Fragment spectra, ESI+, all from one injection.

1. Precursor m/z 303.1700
strong (>30%): 180.1021 [C10H14NO2+ (loss of C7H9NO)]
medium (5-30%): 95.0851 [C7H11+] 121.0876 124.0750 [C7H10NO+ (loss of C10H13NO2)] 130.0642 [C9H8N+ (loss of C8H15NO3)] 136.0728 138.0908 [C8H12NO+ (loss of C9H11NO2)] 181.1056 260.9536 303.1685 [C17H23N2O3+ (precursor)]
weak (<5%): 247.1680 [C16H23O2+ (loss of CN2O)] 263.0814 301.1200
Result: Best ion formula, uncertain: C17H23N2O3+. Confidence 0.53. Observed at 280 s.

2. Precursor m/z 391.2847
strong (>30%): 355.2638 [C24H35O2+ (loss of 2 H2O)] 356.2672
medium (5-30%): 145.1000 161.1333 [C12H17+] 213.1625 247.1685 [C16H23O2+ (loss of C8H16O2)] 337.2544 373.2762 374.2818 391.2897
weak (<5%): 119.0857 [C9H11+] 133.0999 135.1189 143.0859 159.1186 173.1325 187.1128 193.1215 199.1508 201.1657 205.1261 207.1388 215.1783 225.1653 227.1844 239.1808 241.1945 245.1564 255.1733 259.1616 319.2412 355.1957
Result: C24H39O4+; most likely C24H38O4 as [M+H]+. No structure assigned. This scan alone may not settle the call. Confidence 0.77. Observed at 272 s.

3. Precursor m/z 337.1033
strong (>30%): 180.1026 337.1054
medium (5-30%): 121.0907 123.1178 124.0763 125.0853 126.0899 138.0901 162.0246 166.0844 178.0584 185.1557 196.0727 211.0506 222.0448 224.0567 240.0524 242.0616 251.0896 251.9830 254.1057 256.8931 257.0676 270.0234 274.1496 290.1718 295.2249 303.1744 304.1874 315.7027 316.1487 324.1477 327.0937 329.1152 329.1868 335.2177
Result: Best ion formula, uncertain: C18H18NaO5+. Another ion of the same compound would help confirm this. Observed at 285 s.

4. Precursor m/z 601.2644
strong (>30%): 299.1396 [C17H19N2O3+]
medium (5-30%): 89.0592 115.9671 124.0749 [C7H10NO+] 133.0811 151.0954 154.0226 159.1175 [C12H15+] 161.1215 211.1216 224.1033 [C10H14N3O3+] 245.0158 [C6H5N4O7+] 255.1628 285.1336 299.0740 300.1463 [C17H20N2O3+•] 301.1490 303.1352 [C16H19N2O4+] 326.0373 357.2778 374.2679 377.1142 [C21H17N2O5+] 406.4583 408.3868 445.8406 447.2354 459.2834 483.0811 489.1557 495.8788 511.2010 515.2044 523.2723 [C32H35N4O3+ (loss of CH2O4)] 540.2664 544.3582 598.0444
Result: C33H37N4O7+; most likely C33H36N4O7 as [M+H]+. No structure assigned. Likely class: Tetrapyrroles and derivatives. This scan alone may not settle the call. Confidence 0.83. Observed at 268 s.

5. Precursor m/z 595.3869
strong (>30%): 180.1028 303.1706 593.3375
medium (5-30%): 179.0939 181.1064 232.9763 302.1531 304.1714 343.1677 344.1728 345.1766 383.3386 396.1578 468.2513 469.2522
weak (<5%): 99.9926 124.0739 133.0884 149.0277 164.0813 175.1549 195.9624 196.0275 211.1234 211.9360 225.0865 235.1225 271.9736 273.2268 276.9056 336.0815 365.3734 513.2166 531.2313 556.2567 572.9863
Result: Best ion formula, uncertain: C33H55O9+. This scan alone may not settle the call. Much of the strong signal is not assigned to this ion. Observed at 290 s.

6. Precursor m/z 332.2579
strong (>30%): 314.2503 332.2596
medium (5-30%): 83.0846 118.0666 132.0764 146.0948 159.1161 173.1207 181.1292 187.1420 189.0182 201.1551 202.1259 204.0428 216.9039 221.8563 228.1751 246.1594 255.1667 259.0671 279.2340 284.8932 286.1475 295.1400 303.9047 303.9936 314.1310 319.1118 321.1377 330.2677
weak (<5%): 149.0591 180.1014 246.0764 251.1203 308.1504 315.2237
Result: Best ion formula, uncertain: C21H34NO2+. This scan alone may not settle the call. Observed at 278 s.

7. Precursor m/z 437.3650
strong (>30%): 383.3318 [C27H43O+ (loss of 3 H2O)] 401.3408 [C27H45O2+ (loss of 2 H2O)] 402.3416
medium (5-30%): 95.0865 105.0794 106.0721 107.0862 [C8H11+] 109.1028 121.1005 [C9H13+] 125.0967 [C8H13O+] 135.1192 137.1314 145.1041 147.1152 149.1325 [C11H17+] 161.1342 163.1443 173.1365 175.1473 [C13H19+] 185.1381 187.1541 189.1612 201.1617 215.1790 [C16H23+] 217.2017 219.1696 241.1965 255.2118 273.2222 283.2407 325.2868 327.2755 365.3148 384.3374 420.3651 435.2545
Result: C27H49O4+; most likely C27H48O4 as [M+H]+. No structure assigned. Likely class: Steroids and steroid derivatives. This scan alone may not settle the call. Confidence 0.85. Observed at 310 s.

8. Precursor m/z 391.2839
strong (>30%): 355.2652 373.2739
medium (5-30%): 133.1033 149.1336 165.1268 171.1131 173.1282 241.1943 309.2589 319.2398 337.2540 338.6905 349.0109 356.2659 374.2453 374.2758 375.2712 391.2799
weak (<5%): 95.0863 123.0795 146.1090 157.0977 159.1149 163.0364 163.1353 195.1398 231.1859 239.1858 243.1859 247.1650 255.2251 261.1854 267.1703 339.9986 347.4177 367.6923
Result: The ion is C24H39O4+. This scan alone may not settle the call. Observed at 293 s.

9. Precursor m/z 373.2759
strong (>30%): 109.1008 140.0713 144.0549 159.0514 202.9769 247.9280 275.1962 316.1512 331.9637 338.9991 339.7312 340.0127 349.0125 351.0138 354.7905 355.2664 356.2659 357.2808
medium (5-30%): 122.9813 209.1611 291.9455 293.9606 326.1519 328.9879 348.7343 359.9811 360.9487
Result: The ion is C24H37O3+. This scan alone may not settle the call. Much of the strong signal is not assigned to this ion. Observed at 295 s.

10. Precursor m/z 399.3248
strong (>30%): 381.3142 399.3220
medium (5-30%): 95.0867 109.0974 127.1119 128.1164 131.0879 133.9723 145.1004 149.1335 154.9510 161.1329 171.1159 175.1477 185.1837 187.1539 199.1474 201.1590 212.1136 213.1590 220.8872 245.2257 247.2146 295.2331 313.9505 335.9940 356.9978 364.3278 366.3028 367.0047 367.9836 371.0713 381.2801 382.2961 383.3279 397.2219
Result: Losses from the precursor: H2O to 381.3142. Ranked ion formulas (unconfirmed): C27H43O2+ 0.89. If C27H43O2+: main product ions: 381.3142 C27H41O+, 245.2257 C18H29+, 199.1474 C15H19+, 175.1477 C13H19+, 171.1159 C13H15+, 161.1329 C12H17+, 145.1004 C11H13+, 127.1119 C8H15O+. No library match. Observed at 275 s.

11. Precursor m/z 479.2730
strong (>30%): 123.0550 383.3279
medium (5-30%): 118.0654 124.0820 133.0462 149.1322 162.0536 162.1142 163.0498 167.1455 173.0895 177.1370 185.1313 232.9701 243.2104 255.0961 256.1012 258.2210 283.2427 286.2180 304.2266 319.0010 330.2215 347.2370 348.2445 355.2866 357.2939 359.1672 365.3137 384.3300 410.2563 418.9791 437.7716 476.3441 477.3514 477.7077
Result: Low-mass fragments fit 149.1322 C11H17+, 118.0654 C8H8N+. No confident formula. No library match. Observed at 275 s.

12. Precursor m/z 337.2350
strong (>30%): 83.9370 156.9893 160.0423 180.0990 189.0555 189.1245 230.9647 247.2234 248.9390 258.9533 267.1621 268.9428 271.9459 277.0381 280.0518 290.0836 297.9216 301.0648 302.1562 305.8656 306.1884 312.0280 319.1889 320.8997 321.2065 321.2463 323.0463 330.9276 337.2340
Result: Best ion formula, uncertain: C18H34NaO4+. Another ion of the same compound would help confirm this. Observed at 305 s.

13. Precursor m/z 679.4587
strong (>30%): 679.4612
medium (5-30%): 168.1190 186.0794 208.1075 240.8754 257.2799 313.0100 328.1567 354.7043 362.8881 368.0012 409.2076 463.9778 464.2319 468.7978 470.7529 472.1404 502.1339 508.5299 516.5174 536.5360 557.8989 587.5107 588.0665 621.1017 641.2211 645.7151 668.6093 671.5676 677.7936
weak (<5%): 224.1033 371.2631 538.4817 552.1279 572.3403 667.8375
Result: Best ion formula, uncertain: C33H68NaO12+. Another ion of the same compound would help confirm this. Observed at 307 s.

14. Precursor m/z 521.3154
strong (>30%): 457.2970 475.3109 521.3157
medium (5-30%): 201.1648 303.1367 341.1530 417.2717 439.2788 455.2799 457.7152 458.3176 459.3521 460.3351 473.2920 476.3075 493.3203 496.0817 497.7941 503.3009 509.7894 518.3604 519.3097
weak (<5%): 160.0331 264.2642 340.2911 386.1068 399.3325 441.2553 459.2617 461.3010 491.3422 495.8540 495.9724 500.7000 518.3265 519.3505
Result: Losses from the precursor: CO to 493.3203, CH2O2 to 475.3109. No confident formula. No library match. Observed at 316 s.

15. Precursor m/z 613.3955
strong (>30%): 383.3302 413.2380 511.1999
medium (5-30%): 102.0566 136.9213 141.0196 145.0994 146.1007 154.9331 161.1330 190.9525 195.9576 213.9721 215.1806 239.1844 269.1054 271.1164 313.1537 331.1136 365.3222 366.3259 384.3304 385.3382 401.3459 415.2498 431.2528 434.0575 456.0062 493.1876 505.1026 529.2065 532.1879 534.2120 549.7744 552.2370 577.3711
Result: Best ion formula, uncertain: C33H57O10+. Much of the strong signal is not assigned to this ion. Observed at 289 s.

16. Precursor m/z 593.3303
strong (>30%): 180.1035 301.1561 [C20H19N3+•] 303.1702 [C17H23N2O3+] 343.1657 [C19H23N2O4+]
medium (5-30%): 124.0748 [C7H10NO+] 181.1049 302.1605 304.1736 344.1694 466.2317 [C26H32N3O5+ (loss of C7H13NO)] 467.2386 468.2485 [C26H34N3O5+ (loss of C7H11NO)] 555.2599 573.2801 591.3092 593.3381 [C33H45N4O6+ (precursor)]
weak (<5%): 122.0595 136.0760 146.0611 164.0715 [C9H10NO2+] 179.0926 180.0629 196.0991 211.1298 214.9692 225.1418 303.1113 305.1815 343.1131 345.1696 413.2370 469.2488 585.7208
Result: C33H45N4O6+; most likely C33H44N4O6 as [M+H]+. No structure assigned. Likely class: Tetrapyrroles and derivatives. Confidence 0.96. Observed at 278 s.
Chance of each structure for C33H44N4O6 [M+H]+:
- Urobilinogen, CCC1=C(C)C(Cc2[nH]c(Cc3[nH]c(CC4NC(=O)C(C)=C4CC)c(C)c3CCC(=O)O)c(CCC(=O)O)c2C)NC1=O (47%)
- CCC1=C(C)C(Cc2[nH]c(Cc3[nH]c(CC4NC(=O)C(CC)=C4C)c(C)c3CCC(=O)O)c(CCC(=O)O)c2C)NC1=O (14%)
- not listed (39%)

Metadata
Sample origin: Homo sapiens
Mass spectrometer: impact
Method: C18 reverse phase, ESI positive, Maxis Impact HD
Extract: ethanol-water (9:1)
Clinical group: healthy
Time: day 2
Material: feces
Data set: Malawi Legume Study
Keywords: Stool, metabolomics
MassIVE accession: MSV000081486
